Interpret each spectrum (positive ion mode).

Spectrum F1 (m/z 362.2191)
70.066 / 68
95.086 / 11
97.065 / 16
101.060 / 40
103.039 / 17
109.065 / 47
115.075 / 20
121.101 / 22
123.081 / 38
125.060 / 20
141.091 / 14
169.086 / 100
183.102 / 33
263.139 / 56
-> Small ions: 141.091 C8H13O2+, 125.060 C7H9O2+, 121.101 C9H13+, 115.075 C6H11O2+, 109.065 C7H9O+, 103.039 C4H7O3+, 101.060 C5H9O2+, 97.065 C6H9O+, 95.086 C7H11+, 70.066 C4H8N+. Often a marker: 70.066 (proline immonium); isomers are possible. No confident formula. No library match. tR 2.6 min.

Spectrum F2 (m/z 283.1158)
95.086 / 15 = C7H11+
97.065 / 28 = C6H9O+
101.060 / 16 = C5H9O2+
109.065 / 12 = C7H9O+
111.044 / 10 = C6H7O2+
115.076 / 21 = C6H11O2+
123.081 / 29
125.021 / 11 = C4H6NaO3+
137.096 / 11 = C9H13O+
139.075 / 16 = C8H11O2+
195.137 / 11 = C10H20NaO2+ (loss of C2O4)
209.079 / 100 = C9H14NaO4+ (loss of C3H6O2)
225.112 / 11 = C12H17O4+ (loss of H3NaO2)
283.116 / 28 = precursor
-> Best ion formula, uncertain: C12H20NaO6+. tR 2.6 min.
Ranked candidates for C12H20O6 [M+Na]+: 1,2,3-tripropanoylglycerol, CCC(=O)OCC(COC(=O)CC)OC(=O)CC (38%); something else (62%)

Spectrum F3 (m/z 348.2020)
59.050 / 18 = C3H7O+
95.086 / 14 = C7H11+
97.065 / 81 = C6H9O+
99.044 / 34 = C5H7O2+
101.060 / 56 = C5H9O2+
109.065 / 41 = C7H9O+
111.080 / 14 = C7H11O+
115.076 / 24 = C6H11O2+
123.081 / 43
125.060 / 21 = C7H9O2+
127.076 / 14 = C7H11O2+
131.071 / 100 = C6H11O3+
169.087 / 60 = C9H13O3+
170.090 / 43
-> C16H30NO7+; most likely C16H26O7 as [M+NH4]+. No structure assigned. tR 2.6 min.

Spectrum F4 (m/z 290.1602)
59.050 / 55 = C3H7O+
95.086 / 11 = C7H11+
97.065 / 38 = C6H9O+
99.044 / 19 = C5H7O2+
101.060 / 26 = C5H9O2+
109.065 / 57 = C7H9O+
113.060 / 13 = C6H9O2+
115.075 / 24 = C6H11O2+
121.101 / 12 = C9H13+
123.080 / 33
127.076 / 17 = C7H11O2+
131.071 / 100 = C6H11O3+
169.086 / 69 = C9H13O3+
170.090 / 16
-> C13H24NO6+; most likely C13H20O6 as [M+NH4]+. No structure assigned. tR 2.6 min.

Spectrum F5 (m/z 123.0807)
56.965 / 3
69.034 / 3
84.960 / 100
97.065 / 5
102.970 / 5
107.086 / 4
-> Ion formula C8H11O+; adduct and structure open. Possibly formed in the source. Much of the strong signal is not assigned to this ion. tR 2.7 min.

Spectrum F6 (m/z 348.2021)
97.065 / 6 = C6H9O+
101.060 / 9 = C5H9O2+
109.065 / 24 = C7H9O+
111.044 / 3
121.101 / 3
123.081 / 11
169.086 / 100 = C9H13O3+
170.090 / 4
267.159 / 3
-> C16H30NO7+; most likely C16H26O7 as [M+NH4]+. No structure assigned. tR 2.7 min.

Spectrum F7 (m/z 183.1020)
72.938 / 10
95.086 / 35 = C7H11+ (loss of C3H4O3)
101.950 / 17
109.101 / 14 = C8H13+ (loss of C2H2O3)
113.060 / 18 = C6H9O2+ (loss of C4H6O)
113.964 / 100
119.086 / 12 = C9H11+ (loss of CH2O2 + H2O)
123.081 / 97
125.060 / 13 = C7H9O2+ (loss of C3H6O)
131.975 / 12
137.096 / 23 = C9H13O+ (loss of CH2O2)
141.959 / 30
165.091 / 22 = C10H13O2+ (loss of H2O)
183.102 / 11 = precursor
-> C10H15O3+; most likely C10H14O3 as [M+H]+. No structure assigned. tR 2.7 min.

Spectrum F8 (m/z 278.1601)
55.055 / 35 = C4H7+
59.050 / 44 = C3H7O+
69.070 / 24 = C5H9+
70.065 / 19
79.055 / 21 = C6H7+
97.065 / 100 = C6H9O+
98.068 / 32
99.044 / 26 = C5H7O2+
101.060 / 69 = C5H9O2+
111.081 / 23 = C7H11O+
115.076 / 30 = C6H11O2+
116.079 / 24
123.080 / 32
123.117 / 19 = C9H15+
-> C12H24NO6+; most likely C12H20O6 as [M+NH4]+. No structure assigned. tR 2.7 min.

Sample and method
Species: Homo sapiens
Acquired on: Q Exactive
Treatment: peroxymonosulfate bleaching
Method: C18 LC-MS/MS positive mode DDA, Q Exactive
Material: tooth crown (enamel and dentin)
Title: phase 3 300 human teeth samples
